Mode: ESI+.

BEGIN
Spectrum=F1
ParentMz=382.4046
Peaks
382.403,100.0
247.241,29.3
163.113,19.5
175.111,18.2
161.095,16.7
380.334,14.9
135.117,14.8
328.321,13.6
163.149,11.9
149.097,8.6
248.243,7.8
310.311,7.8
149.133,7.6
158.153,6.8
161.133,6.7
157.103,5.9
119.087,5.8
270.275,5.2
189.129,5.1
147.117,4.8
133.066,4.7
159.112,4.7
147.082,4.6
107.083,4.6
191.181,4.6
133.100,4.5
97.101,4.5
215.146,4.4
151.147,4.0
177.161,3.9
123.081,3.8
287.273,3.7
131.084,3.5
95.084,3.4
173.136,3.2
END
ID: Small ions: 163.149 C12H19+, 161.133 C12H17+, 149.133 C11H17+, 147.117 C11H15+, 135.117 C10H15+, 123.081 C8H11O+, 97.101 C7H13+. Retention time: 635 s.

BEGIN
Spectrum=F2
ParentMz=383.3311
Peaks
383.331,100.0 = precursor
247.243,22.1 = C18H31+ (loss of C9H12O)
175.112,19.7 = C12H15O+
161.095,16.8
135.117,12.5 = C10H15+
163.112,10.1 = C11H15O+
149.096,6.7 = C10H13O+
149.133,6.6 = C11H17+
95.087,6.1 = C7H11+
163.148,6.1 = C12H19+
157.102,5.0 = C12H13+
107.085,4.3 = C8H11+
109.101,4.1 = C8H13+
97.065,3.9 = C6H9O+
81.071,3.7 = C6H9+
133.100,3.6
248.246,3.5
147.079,3.4
145.104,3.2
119.085,3.1 = C9H11+
162.101,3.1
325.292,3.1
121.101,3.0 = C9H13+
147.117,3.0 = C11H15+
123.117,2.8 = C9H15+
365.318,2.7
151.151,2.7
123.081,2.6 = C8H11O+
189.128,2.4 = C13H17O+ (loss of C14H26)
197.130,2.3
161.134,2.3 = C12H17+
177.127,2.3
137.133,2.1 = C10H17+
213.164,2.0 = C16H21+ (loss of C11H22O)
171.119,2.0
191.181,2.0
END
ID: Tentatively CC(C)CCCC(C)C1CCC2C3=CC=C4CC(=O)CCC4(C)C3CCC21C (C27H42O, [M+H]+). Class: Steroids and steroid derivatives. Retention time: 636 s.
Structure candidates for C27H42O [M+H]+, most likely first: CC(C)CCCC(C)C1CCC2C3=CC=C4CC(=O)CCC4(C)C3CCC21C, p=0.66; 3,5-cholestadien-7-one, CC(C)CCCC(C)C1CCC2C3C(=O)C=C4C=CCCC4(C)C3CCC12C, p=0.10; something else, p=0.24

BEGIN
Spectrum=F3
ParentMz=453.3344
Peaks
187.037,100.0 = C9H8NaO3+
188.041,12.9
453.334,11.3 = precursor
205.046,5.1
189.038,1.1
END
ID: Ion formula probably C28H46NaO3+. Retention time: 641 s.
Structure candidates for C28H46O3 [M+Na]+, most likely first: Cc1c(O)cc2c(c1C=O)OC(C)(CCCC(C)CCCC(C)CCCC(C)C)CC2, p=0.11; Cc1cc(O)c(C=O)c2c1OC(C)(CCCC(C)CCCC(C)CCCC(C)C)CC2, p=0.10; CC(=O)c1c(O)ccc2c1OC(C)(CCCC(C)CCCC(C)CCCC(C)C)CC2, p=0.06; CC(=O)c1cc2c(cc1O)OC(C)(CCCC(C)CCCC(C)CCCC(C)C)CC2, p=0.04; something else, p=0.69

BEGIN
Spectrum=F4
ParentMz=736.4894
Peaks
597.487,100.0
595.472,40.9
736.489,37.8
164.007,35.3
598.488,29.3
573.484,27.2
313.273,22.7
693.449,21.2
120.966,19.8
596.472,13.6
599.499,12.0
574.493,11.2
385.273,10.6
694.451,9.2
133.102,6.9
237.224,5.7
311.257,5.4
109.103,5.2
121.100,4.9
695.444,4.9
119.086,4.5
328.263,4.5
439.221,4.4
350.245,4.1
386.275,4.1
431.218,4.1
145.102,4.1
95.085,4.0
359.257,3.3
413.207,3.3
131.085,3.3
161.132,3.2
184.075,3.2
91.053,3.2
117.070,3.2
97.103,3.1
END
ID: Mass differences fit C2H8NO4P to 595.472. Small ions: 133.102 C10H13+. Retention time: 646 s.

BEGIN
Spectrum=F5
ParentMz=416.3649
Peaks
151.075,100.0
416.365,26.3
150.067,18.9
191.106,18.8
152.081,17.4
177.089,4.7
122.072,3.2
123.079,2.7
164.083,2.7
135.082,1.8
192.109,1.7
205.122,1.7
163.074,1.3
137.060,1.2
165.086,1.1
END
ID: Formula candidates: C24H51NO2P+ (score 0.09, explains 54%). Retention time: 651 s.

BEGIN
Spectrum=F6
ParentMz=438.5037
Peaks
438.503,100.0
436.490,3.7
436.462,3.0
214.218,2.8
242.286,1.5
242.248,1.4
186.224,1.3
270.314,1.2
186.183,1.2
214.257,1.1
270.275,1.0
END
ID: Ion formula probably C30H64N+. Retention time: 705 s.

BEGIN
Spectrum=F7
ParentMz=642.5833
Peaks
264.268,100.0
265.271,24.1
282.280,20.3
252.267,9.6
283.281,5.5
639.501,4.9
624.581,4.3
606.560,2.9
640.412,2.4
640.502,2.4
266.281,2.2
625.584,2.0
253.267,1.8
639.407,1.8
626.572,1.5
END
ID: Formula candidates: C42H76NO3+ (score 0.57, explains 40%). Top candidate: [M+H]+ of C42H75NO3. Under C42H76NO3+: fragments: 282.280 C18H36NO+, 264.268 C18H34N+. Retention time: 705 s.

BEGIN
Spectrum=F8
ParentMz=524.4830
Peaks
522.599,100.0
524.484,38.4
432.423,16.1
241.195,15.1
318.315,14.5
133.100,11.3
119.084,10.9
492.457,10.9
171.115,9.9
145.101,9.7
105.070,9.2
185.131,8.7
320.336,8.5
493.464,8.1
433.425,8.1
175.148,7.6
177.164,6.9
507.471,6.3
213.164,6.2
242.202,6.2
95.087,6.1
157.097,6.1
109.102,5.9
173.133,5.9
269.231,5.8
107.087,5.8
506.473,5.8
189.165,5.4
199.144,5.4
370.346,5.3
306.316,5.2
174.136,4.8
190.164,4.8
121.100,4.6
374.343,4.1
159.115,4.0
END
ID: Ion formula probably C36H62NO+. Retention time: 731 s.

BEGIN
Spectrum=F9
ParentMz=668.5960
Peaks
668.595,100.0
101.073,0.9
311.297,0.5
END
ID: The ion is C42H79NNaO3+. Another ion of the same compound would help confirm this. Retention time: 784 s.

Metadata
Source given for the study: food metagenome
Mass spectrometer: maXis
Preparation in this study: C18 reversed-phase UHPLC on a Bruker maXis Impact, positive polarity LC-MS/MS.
Sample metadata: material: eggs benedict, egg yolk; setting: food; method: maXis Impact C18 RP-UHPLC positive mode
Study: GFOP CMI workshop test data
Keywords: CMI workshop
